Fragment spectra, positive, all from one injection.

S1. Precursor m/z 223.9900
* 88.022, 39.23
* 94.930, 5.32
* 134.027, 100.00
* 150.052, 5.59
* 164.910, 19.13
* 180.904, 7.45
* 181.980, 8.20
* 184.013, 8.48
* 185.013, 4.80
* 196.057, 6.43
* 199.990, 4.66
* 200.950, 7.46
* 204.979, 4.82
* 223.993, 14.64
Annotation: Likely inorganic or metal-containing ion. This scan alone may not settle the call. tR 0.2 min.

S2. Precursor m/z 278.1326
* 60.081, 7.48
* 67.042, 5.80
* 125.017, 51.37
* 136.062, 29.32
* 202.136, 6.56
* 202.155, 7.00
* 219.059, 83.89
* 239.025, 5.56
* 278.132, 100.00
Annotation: Precursor loses C3H9N to 219.059. Low-mass fragments fit 136.062 C5H6N5+, 60.081 C3H10N+. tR 0.4 min.

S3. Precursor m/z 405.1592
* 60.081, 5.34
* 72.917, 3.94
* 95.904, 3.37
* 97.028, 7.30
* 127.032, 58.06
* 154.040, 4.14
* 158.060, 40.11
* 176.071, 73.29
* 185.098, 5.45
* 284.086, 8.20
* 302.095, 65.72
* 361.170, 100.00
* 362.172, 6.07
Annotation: Ranked ion formulas (unconfirmed): C19H25N4O4S+, score 0.65. The first would be C19H24N4O4S as [M+H]+. Assuming C19H25N4O4S+: assigned ions: 361.170 C18H25N4O2S+, 302.095 C15H16N3O2S+, 284.086 C15H14N3OS+, 176.071 C10H10NO2+, 158.060 C10H8NO+, 127.032 C5H7N2S+, 97.028 C5H5O2+, 60.081 C3H10N+. Precursor loses CO2 to 361.170. tR 0.5 min.

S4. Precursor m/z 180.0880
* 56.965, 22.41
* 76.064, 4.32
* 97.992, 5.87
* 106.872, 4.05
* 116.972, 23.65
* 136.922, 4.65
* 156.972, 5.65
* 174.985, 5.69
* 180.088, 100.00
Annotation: Composition C7H10N5O+; not identified further. This scan alone may not settle the call. tR 0.6 min.

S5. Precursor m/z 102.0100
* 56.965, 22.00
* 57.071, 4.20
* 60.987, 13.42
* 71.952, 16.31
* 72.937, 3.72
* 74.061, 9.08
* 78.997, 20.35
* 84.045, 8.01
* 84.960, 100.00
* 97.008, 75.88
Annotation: Probably not a sample metabolite as such: calcium adduct ion, CaCH6N2O+. tR 0.8 min.

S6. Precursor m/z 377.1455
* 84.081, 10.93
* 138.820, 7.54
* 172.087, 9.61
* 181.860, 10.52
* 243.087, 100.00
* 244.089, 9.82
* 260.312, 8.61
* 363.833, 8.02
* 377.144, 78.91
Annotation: Likely Riboflavin, Cc1cc2nc3c(=O)[nH]c(=O)nc-3n(CC(O)C(O)C(O)CO)c2cc1C (C17H20N4O6, [M+H]+). Class: Pteridines and derivatives. tR 2.5 min.
Candidates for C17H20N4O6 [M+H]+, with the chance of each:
  Riboflavin, Cc1cc2nc3c(=O)[nH]c(=O)nc-3n(CC(O)C(O)C(O)CO)c2cc1C, p=0.85
  something else, p=0.15
Peak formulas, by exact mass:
  84.081 C5H10N+
  172.087 C10H10N3+
  243.087 C12H11N4O2+ (piece *n1c2nc(=O)[nH]c(=O)c-2nc2cc(C)c(C)cc21)
  377.144 C17H21N4O6+ (precursor)

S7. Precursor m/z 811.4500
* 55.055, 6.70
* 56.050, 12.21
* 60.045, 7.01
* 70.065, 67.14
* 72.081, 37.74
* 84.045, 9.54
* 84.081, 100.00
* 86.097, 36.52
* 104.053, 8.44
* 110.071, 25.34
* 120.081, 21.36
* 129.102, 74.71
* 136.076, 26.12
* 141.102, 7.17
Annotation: Low-mass fragments fit 136.076 C8H10NO+, 129.102 C6H13N2O+, 120.081 C8H10N+, 110.071 C5H8N3+, 86.097 C5H12N+, 84.081 C5H10N+, 84.045 C4H6NO+, 72.081 C4H10N+, 70.065 C4H8N+, 60.045 C2H6NO+, 56.050 C3H6N+, 55.055 C4H7+. tR 4.2 min.

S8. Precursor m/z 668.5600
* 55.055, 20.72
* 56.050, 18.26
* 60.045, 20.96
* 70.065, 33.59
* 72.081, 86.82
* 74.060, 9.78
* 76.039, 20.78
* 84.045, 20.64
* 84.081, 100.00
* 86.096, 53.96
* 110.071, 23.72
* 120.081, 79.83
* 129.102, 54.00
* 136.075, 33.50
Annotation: Low-mass fragments fit 136.075 C8H10NO+, 129.102 C6H13N2O+, 120.081 C8H10N+, 110.071 C5H8N3+, 86.096 C5H12N+, 84.081 C5H10N+, 84.045 C4H6NO+, 76.039 C2H6NO2+, 74.060 C3H8NO+, 72.081 C4H10N+, 70.065 C4H8N+, 60.045 C2H6NO+, 56.050 C3H6N+, 55.055 C4H7+. tR 4.2 min.

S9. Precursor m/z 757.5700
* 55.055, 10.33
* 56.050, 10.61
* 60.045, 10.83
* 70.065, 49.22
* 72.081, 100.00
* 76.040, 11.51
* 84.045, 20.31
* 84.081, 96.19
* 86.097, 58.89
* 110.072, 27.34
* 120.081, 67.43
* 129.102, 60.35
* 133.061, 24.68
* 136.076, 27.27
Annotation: Low-mass fragments fit 136.076 C8H10NO+, 129.102 C6H13N2O+, 120.081 C8H10N+, 86.097 C5H12N+, 84.081 C5H10N+, 84.045 C4H6NO+, 76.040 C2H6NO2+, 72.081 C4H10N+, 70.065 C4H8N+, 60.045 C2H6NO+, 56.050 C3H6N+, 55.055 C4H7+. tR 4.2 min.

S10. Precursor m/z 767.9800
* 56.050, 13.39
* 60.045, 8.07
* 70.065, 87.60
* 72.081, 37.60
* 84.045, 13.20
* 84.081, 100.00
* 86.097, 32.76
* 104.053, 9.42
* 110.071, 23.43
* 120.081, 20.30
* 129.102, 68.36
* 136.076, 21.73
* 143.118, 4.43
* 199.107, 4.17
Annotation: Low-mass fragments fit 136.076 C8H10NO+, 129.102 C6H13N2O+, 120.081 C8H10N+, 110.071 C5H8N3+, 86.097 C5H12N+, 84.081 C5H10N+, 84.045 C4H6NO+, 72.081 C4H10N+, 70.065 C4H8N+, 60.045 C2H6NO+, 56.050 C3H6N+. tR 4.2 min.

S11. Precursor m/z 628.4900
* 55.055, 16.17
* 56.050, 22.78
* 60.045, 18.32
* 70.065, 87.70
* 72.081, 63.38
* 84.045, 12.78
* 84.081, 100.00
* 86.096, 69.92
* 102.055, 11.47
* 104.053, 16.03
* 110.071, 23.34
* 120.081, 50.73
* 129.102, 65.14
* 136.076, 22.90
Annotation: Ranked ion formulas (unconfirmed): C34H66N3O7+, score 0.16. Low-mass fragments fit 136.076 C8H10NO+, 129.102 C6H13N2O+, 120.081 C8H10N+, 110.071 C5H8N3+, 102.055 C4H8NO2+, 86.096 C5H12N+, 84.081 C5H10N+, 84.045 C4H6NO+, 72.081 C4H10N+, 70.065 C4H8N+, 60.045 C2H6NO+, 56.050 C3H6N+, 55.055 C4H7+. tR 4.2 min.

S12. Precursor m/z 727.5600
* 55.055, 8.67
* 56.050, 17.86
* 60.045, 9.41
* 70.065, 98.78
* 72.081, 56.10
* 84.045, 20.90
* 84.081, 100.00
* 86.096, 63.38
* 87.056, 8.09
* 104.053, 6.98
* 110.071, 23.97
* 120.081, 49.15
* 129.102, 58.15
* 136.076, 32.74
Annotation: Low-mass fragments fit 136.076 C8H10NO+, 129.102 C6H13N2O+, 120.081 C8H10N+, 110.071 C5H8N3+, 87.056 C3H7N2O+, 86.096 C5H12N+, 84.081 C5H10N+, 84.045 C4H6NO+, 72.081 C4H10N+, 70.065 C4H8N+, 60.045 C2H6NO+, 56.050 C3H6N+, 55.055 C4H7+. tR 4.3 min.

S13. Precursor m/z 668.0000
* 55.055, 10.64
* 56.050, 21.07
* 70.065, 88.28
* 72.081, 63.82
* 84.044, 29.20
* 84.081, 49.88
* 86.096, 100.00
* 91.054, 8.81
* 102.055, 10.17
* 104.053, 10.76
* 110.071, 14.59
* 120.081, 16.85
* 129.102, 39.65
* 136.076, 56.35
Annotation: Low-mass fragments fit 136.076 C8H10NO+, 129.102 C6H13N2O+, 120.081 C8H10N+, 110.071 C5H8N3+, 102.055 C4H8NO2+, 91.054 C7H7+, 86.096 C5H12N+, 84.081 C5H10N+, 84.044 C4H6NO+, 72.081 C4H10N+, 70.065 C4H8N+, 56.050 C3H6N+, 55.055 C4H7+. tR 4.3 min.

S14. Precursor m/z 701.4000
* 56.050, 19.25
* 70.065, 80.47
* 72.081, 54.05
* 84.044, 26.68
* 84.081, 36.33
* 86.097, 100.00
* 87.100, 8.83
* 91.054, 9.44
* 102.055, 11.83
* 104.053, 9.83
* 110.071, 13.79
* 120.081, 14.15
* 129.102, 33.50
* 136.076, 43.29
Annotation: Ranked ion formulas (unconfirmed): C38H57N2O10+, score 0.13. Low-mass fragments fit 136.076 C8H10NO+, 129.102 C6H13N2O+, 120.081 C8H10N+, 110.071 C5H8N3+, 102.055 C4H8NO2+, 91.054 C7H7+, 86.097 C5H12N+, 84.081 C5H10N+, 84.044 C4H6NO+, 72.081 C4H10N+, 70.065 C4H8N+, 56.050 C3H6N+. tR 4.3 min.

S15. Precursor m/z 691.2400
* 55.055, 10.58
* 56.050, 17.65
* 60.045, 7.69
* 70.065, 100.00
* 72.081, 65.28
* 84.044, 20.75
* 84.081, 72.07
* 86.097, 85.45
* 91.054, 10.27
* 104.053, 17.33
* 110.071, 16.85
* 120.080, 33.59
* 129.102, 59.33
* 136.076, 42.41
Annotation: Low-mass fragments fit 136.076 C8H10NO+, 129.102 C6H13N2O+, 120.080 C8H10N+, 110.071 C5H8N3+, 91.054 C7H7+, 86.097 C5H12N+, 84.081 C5H10N+, 84.044 C4H6NO+, 72.081 C4H10N+, 70.065 C4H8N+, 60.045 C2H6NO+, 56.050 C3H6N+, 55.055 C4H7+. tR 4.3 min.

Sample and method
Species: Mus musculus
Acquired on: Q Exactive
Method: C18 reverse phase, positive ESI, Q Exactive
Extract: methanol-water (1:1)
Sex: female
Material: uterine cervix
Study: ABX 3D Mouse Plates 17-21
